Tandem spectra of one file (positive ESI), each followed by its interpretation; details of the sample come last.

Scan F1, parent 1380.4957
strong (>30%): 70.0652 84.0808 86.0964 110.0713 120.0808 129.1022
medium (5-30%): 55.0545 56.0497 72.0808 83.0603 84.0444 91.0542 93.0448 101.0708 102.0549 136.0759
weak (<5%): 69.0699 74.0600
Small ions: 136.0759 C8H10NO+, 129.1022 C6H13N2O+, 120.0808 C8H10N+, 110.0713 C5H8N3+, 102.0549 C4H8NO2+, 101.0708 C4H9N2O+, 93.0448 C5H5N2+, 91.0542 C7H7+, 86.0964 C5H12N+, 84.0808 C5H10N+, 84.0444 C4H6NO+, 83.0603 C4H7N2+, 72.0808 C4H10N+, 70.0652 C4H8N+, 56.0497 C3H6N+, 55.0545 C4H7+. Commonly read as 136.0759 (tyrosine immonium), 120.0808 (phenylalanine immonium), 110.0713 (histidine immonium), though other structures fit. No formula scored well. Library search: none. Retention time: 5.2 min.

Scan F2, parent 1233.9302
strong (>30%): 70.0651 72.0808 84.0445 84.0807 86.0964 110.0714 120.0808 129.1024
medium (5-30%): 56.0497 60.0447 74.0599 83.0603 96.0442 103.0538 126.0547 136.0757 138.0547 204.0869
Small ions: 138.0547 C7H8NO2+, 136.0757 C8H10NO+, 129.1024 C6H13N2O+, 126.0547 C6H8NO2+, 120.0808 C8H10N+, 110.0714 C5H8N3+, 103.0538 C8H7+, 96.0442 C5H6NO+, 86.0964 C5H12N+, 84.0807 C5H10N+, 84.0445 C4H6NO+, 83.0603 C4H7N2+, 74.0599 C3H8NO+, 72.0808 C4H10N+, 70.0651 C4H8N+, 60.0447 C2H6NO+, 56.0497 C3H6N+. Commonly read as 136.0757 (tyrosine immonium), 120.0808 (phenylalanine immonium), 110.0714 (histidine immonium), though other structures fit. No formula scored well. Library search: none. Retention time: 5.2 min.

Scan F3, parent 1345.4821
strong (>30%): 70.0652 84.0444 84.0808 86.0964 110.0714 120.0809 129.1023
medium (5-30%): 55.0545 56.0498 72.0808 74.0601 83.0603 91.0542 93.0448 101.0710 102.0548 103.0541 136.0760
Small ions: 136.0760 C8H10NO+, 129.1023 C6H13N2O+, 120.0809 C8H10N+, 110.0714 C5H8N3+, 103.0541 C8H7+, 102.0548 C4H8NO2+, 101.0710 C4H9N2O+, 93.0448 C5H5N2+, 91.0542 C7H7+, 86.0964 C5H12N+, 84.0808 C5H10N+, 84.0444 C4H6NO+, 83.0603 C4H7N2+, 74.0601 C3H8NO+, 72.0808 C4H10N+, 70.0652 C4H8N+, 56.0498 C3H6N+, 55.0545 C4H7+. Commonly read as 136.0760 (tyrosine immonium), 120.0809 (phenylalanine immonium), 110.0714 (histidine immonium), though other structures fit. No formula scored well. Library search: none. Retention time: 5.2 min.

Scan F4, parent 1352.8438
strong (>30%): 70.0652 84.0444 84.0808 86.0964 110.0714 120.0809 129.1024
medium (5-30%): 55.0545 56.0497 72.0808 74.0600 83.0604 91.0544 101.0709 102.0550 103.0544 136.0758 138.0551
Small ions: 138.0551 C7H8NO2+, 136.0758 C8H10NO+, 129.1024 C6H13N2O+, 120.0809 C8H10N+, 110.0714 C5H8N3+, 103.0544 C8H7+, 102.0550 C4H8NO2+, 101.0709 C4H9N2O+, 91.0544 C7H7+, 86.0964 C5H12N+, 84.0808 C5H10N+, 84.0444 C4H6NO+, 83.0604 C4H7N2+, 74.0600 C3H8NO+, 72.0808 C4H10N+, 70.0652 C4H8N+, 56.0497 C3H6N+, 55.0545 C4H7+. Commonly read as 136.0758 (tyrosine immonium), 120.0809 (phenylalanine immonium), 110.0714 (histidine immonium), though other structures fit. No formula scored well. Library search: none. Retention time: 5.3 min.

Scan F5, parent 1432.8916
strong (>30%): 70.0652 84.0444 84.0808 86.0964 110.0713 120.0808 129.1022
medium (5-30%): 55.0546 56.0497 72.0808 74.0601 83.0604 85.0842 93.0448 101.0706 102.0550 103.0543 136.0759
Small ions: 136.0759 C8H10NO+, 129.1022 C6H13N2O+, 120.0808 C8H10N+, 110.0713 C5H8N3+, 103.0543 C8H7+, 102.0550 C4H8NO2+, 101.0706 C4H9N2O+, 93.0448 C5H5N2+, 86.0964 C5H12N+, 84.0808 C5H10N+, 84.0444 C4H6NO+, 83.0604 C4H7N2+, 74.0601 C3H8NO+, 72.0808 C4H10N+, 70.0652 C4H8N+, 56.0497 C3H6N+, 55.0546 C4H7+. Commonly read as 136.0759 (tyrosine immonium), 120.0808 (phenylalanine immonium), 110.0713 (histidine immonium), though other structures fit. No formula scored well. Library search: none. Retention time: 5.3 min.

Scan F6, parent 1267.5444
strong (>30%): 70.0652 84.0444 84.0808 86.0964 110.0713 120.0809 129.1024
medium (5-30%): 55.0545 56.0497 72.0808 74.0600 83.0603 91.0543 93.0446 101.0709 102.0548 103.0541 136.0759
Small ions: 136.0759 C8H10NO+, 129.1024 C6H13N2O+, 120.0809 C8H10N+, 110.0713 C5H8N3+, 103.0541 C8H7+, 102.0548 C4H8NO2+, 101.0709 C4H9N2O+, 93.0446 C5H5N2+, 91.0543 C7H7+, 86.0964 C5H12N+, 84.0808 C5H10N+, 84.0444 C4H6NO+, 83.0603 C4H7N2+, 74.0600 C3H8NO+, 72.0808 C4H10N+, 70.0652 C4H8N+, 56.0497 C3H6N+, 55.0545 C4H7+. Commonly read as 136.0759 (tyrosine immonium), 120.0809 (phenylalanine immonium), 110.0713 (histidine immonium), though other structures fit. No formula scored well. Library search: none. Retention time: 5.3 min.

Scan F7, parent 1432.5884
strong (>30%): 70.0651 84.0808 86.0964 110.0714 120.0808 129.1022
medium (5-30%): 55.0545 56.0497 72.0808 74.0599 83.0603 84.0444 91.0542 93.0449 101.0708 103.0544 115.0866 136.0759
Small ions: 136.0759 C8H10NO+, 129.1022 C6H13N2O+, 120.0808 C8H10N+, 115.0866 C5H11N2O+, 110.0714 C5H8N3+, 103.0544 C8H7+, 101.0708 C4H9N2O+, 93.0449 C5H5N2+, 91.0542 C7H7+, 86.0964 C5H12N+, 84.0808 C5H10N+, 84.0444 C4H6NO+, 83.0603 C4H7N2+, 74.0599 C3H8NO+, 72.0808 C4H10N+, 70.0651 C4H8N+, 56.0497 C3H6N+, 55.0545 C4H7+. Commonly read as 136.0759 (tyrosine immonium), 120.0808 (phenylalanine immonium), 110.0714 (histidine immonium), though other structures fit. No formula scored well. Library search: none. Retention time: 5.3 min.

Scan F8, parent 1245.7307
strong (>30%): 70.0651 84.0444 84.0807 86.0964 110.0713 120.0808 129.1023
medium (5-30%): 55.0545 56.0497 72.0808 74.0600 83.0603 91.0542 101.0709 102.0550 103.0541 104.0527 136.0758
Small ions: 136.0758 C8H10NO+, 129.1023 C6H13N2O+, 120.0808 C8H10N+, 110.0713 C5H8N3+, 103.0541 C8H7+, 102.0550 C4H8NO2+, 101.0709 C4H9N2O+, 91.0542 C7H7+, 86.0964 C5H12N+, 84.0807 C5H10N+, 84.0444 C4H6NO+, 83.0603 C4H7N2+, 74.0600 C3H8NO+, 72.0808 C4H10N+, 70.0651 C4H8N+, 56.0497 C3H6N+, 55.0545 C4H7+. Commonly read as 136.0758 (tyrosine immonium), 120.0808 (phenylalanine immonium), 110.0713 (histidine immonium), though other structures fit. No formula scored well. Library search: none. Retention time: 5.3 min.

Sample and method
Source: Mus musculus
Acquired on: Q Exactive
Study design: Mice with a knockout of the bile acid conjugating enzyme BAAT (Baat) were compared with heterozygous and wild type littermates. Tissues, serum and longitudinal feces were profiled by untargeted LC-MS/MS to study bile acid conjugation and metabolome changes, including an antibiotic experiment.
Material: blood serum
Extract: 70% methanol
Title: BAAT knockout mouse metabolome
